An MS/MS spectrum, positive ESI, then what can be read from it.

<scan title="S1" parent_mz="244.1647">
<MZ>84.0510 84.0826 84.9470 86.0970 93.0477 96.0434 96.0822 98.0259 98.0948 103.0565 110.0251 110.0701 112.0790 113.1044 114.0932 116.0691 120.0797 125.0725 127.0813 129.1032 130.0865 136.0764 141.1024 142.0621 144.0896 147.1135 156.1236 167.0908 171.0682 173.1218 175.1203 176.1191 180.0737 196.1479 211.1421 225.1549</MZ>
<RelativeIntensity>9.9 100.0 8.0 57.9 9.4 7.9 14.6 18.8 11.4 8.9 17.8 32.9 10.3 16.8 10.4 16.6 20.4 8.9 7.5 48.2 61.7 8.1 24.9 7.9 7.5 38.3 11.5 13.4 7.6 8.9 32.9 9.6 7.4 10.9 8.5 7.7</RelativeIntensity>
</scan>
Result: Low-mass fragments fit 129.1032 C6H13N2O+, 116.0691 C5H10NO2+, 86.0970 C5H12N+. Commonly read as 86.0970 (leucine or isoleucine immonium), though other structures fit. No confident formula. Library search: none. Elutes at 165 s.

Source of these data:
Organism: Mus musculus
Acquired on: maXis
Study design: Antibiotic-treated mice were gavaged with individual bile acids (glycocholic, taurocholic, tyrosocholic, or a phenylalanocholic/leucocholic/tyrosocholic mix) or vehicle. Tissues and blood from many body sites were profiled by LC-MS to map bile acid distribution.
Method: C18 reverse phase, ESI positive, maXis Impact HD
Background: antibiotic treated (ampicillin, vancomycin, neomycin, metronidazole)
Health: healthy
Treatment: gavage of Glycocholic acid
Extract: methanol-water (7:3)
Material: ileum
Title: Antibiotic Mice All Tissue
